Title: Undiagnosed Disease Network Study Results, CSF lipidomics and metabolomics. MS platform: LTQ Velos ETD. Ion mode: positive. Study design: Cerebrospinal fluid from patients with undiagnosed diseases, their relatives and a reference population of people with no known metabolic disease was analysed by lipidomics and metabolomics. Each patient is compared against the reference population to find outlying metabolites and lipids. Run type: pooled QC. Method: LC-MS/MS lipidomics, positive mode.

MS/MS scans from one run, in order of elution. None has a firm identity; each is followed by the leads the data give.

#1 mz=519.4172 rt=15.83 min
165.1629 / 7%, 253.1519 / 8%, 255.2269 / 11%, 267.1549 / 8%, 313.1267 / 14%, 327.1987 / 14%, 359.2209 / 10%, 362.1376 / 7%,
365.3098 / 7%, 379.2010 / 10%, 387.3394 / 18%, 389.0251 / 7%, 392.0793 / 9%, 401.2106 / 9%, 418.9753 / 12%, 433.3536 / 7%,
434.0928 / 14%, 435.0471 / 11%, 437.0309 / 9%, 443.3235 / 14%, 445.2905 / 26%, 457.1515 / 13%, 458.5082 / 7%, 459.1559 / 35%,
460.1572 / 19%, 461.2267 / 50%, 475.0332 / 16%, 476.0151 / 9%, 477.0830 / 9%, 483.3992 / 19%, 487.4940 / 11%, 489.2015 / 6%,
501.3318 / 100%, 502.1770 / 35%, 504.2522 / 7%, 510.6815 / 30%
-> Tentative composition C31H55N2O4+. This scan alone may not settle the call.

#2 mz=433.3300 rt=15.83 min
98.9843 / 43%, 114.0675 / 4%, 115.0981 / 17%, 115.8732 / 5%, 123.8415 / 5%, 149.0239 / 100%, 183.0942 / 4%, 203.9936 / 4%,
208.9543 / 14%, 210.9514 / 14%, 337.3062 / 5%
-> Tentative composition C27H45O4+. (p = 0.58).
Ranked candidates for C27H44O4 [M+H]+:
- 2-O-decyl 1-O-nonyl benzene-1,2-dicarboxylate, CCCCCCCCCCOC(=O)c1ccccc1C(=O)OCCCCCCCCC 0.10
- something else 0.90
Assigned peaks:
- 149.0239 = C8H5O3+

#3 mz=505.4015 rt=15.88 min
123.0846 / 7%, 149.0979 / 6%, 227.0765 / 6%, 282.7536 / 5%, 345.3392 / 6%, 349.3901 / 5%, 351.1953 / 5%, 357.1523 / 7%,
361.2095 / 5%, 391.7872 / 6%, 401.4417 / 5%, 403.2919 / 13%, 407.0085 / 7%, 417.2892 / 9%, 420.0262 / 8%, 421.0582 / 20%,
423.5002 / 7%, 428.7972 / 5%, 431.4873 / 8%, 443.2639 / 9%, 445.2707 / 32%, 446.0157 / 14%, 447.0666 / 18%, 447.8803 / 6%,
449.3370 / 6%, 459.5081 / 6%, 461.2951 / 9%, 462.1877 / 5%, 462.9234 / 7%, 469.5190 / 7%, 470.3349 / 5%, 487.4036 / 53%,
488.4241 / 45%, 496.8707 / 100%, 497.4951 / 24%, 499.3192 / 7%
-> Tentative composition C30H53N2O4+. This scan alone may not settle the call. Some main peaks are unassigned, so the spectrum may be mixed.

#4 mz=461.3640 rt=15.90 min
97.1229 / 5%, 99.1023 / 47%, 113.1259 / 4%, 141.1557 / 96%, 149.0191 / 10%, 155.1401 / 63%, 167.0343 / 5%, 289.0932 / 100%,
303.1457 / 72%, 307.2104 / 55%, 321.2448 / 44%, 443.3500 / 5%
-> Tentative composition C29H49O4+. This scan alone may not settle the call. Some main peaks are unassigned, so the spectrum may be mixed.

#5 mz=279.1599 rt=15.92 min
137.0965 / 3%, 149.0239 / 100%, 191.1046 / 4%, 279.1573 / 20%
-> [M+H]+ of C16H22O4; a weak lead is Dibutyl phthalate, CCCCOC(=O)c1ccccc1C(=O)OCCCC or something close to it. (p = 0.51).
Ranked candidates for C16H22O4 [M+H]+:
- Dibutyl phthalate, CCCCOC(=O)c1ccccc1C(=O)OCCCC 0.51
- Diisobutyl phthalate, CC(C)COC(=O)c1ccccc1C(=O)OCC(C)C 0.07
- MEHP, CCCCC(CC)COC(=O)c1ccccc1C(=O)O 0.05
- something else 0.37
Assigned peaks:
- 149.0239 = C8H5O3+ (loss of C8H18O)
- 279.1573 = precursor

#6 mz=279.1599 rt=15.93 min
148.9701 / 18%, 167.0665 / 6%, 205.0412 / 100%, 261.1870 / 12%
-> Composition C16H23O4+; not identified further. This scan alone may not settle the call. Some main peaks are unassigned, so the spectrum may be mixed.

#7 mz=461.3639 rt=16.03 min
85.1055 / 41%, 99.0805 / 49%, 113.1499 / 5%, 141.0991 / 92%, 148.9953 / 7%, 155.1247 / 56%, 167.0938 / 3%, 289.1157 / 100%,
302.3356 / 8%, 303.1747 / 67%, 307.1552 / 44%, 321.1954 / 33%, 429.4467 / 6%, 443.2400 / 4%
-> Composition C29H49O4+; not identified further. This scan alone may not settle the call. Some main peaks are unassigned, so the spectrum may be mixed.

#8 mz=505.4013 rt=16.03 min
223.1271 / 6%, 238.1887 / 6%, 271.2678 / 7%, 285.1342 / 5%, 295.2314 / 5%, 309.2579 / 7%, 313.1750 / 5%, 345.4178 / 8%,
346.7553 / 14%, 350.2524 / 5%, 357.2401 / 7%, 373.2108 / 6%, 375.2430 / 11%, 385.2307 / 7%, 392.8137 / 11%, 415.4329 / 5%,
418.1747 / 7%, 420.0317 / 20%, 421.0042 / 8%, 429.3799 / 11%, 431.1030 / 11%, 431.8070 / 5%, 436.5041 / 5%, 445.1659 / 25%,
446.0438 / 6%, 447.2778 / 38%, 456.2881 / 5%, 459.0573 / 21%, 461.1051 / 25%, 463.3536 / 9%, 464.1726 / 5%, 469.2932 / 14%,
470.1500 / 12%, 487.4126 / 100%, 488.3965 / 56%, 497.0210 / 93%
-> Tentative composition C30H53N2O4+. This scan alone may not settle the call.

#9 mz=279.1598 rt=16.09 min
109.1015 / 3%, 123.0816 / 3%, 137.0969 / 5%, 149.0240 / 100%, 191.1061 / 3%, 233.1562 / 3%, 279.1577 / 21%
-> [M+H]+ of C16H22O4; a weak lead is Dibutyl phthalate, CCCCOC(=O)c1ccccc1C(=O)OCCCC or something close to it. (p = 0.51).
Ranked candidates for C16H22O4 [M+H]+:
- Dibutyl phthalate, CCCCOC(=O)c1ccccc1C(=O)OCCCC 0.51
- Diisobutyl phthalate, CC(C)COC(=O)c1ccccc1C(=O)OCC(C)C 0.07
- MEHP, CCCCC(CC)COC(=O)c1ccccc1C(=O)O 0.05
- something else 0.37
Assigned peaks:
- 137.0969 = C9H13O+ (loss of C7H10O3)
- 149.0240 = C8H5O3+ (loss of C8H18O)
- 279.1577 = precursor

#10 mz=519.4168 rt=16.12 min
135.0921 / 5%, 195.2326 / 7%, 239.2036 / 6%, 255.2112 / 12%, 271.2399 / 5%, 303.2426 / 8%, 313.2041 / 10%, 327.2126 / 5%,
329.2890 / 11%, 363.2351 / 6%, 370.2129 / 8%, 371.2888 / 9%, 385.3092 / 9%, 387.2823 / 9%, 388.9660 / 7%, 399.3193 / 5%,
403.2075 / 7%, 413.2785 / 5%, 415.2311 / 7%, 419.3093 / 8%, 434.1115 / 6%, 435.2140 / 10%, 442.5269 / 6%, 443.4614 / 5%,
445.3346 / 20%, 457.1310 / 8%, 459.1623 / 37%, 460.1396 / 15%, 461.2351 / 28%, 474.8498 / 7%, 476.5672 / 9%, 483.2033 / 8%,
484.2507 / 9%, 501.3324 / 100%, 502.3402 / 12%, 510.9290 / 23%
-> Tentative composition C31H55N2O4+. This scan alone may not settle the call.

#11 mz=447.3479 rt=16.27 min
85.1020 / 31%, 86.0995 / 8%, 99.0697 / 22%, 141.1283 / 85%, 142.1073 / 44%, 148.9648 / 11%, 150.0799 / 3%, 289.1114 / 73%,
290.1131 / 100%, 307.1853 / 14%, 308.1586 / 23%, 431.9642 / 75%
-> Tentative composition C28H47O4+. Some main peaks are unassigned, so the spectrum may be mixed.

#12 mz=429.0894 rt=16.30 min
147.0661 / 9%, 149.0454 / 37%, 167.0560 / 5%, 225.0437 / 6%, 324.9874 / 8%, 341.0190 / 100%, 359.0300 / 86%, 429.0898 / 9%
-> Reads as siloxane background ion. (p = 0.95)

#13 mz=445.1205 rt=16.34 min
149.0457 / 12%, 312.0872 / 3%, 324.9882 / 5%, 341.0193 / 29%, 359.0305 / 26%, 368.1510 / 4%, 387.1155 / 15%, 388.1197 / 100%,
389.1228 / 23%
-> Reads as metal adduct ion. (p = 0.52)

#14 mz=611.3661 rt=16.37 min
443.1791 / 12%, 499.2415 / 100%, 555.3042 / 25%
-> Tentative composition C40H52O3P+. (p = 0.66).
Ranked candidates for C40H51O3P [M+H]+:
- CC(C)(C)c1ccc(OP(Oc2ccc(-c3ccccc3)cc2)Oc2ccc(C(C)(C)C)cc2C(C)(C)C)c(C(C)(C)C)c1 (in silico) 0.10
- something else 0.90
Assigned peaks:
- 443.1791 = C28H28O3P+ (loss of C12H24)
- 499.2415 = C32H36O3P+ (loss of C8H16)
- 555.3042 = C36H44O3P+ (loss of C4H8)

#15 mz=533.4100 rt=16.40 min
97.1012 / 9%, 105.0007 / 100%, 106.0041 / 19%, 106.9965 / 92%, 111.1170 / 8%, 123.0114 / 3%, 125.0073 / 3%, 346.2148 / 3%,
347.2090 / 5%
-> Fragments with one fitting formula: 111.1170 C8H15+, 97.1012 C7H13+. No confident formula. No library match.
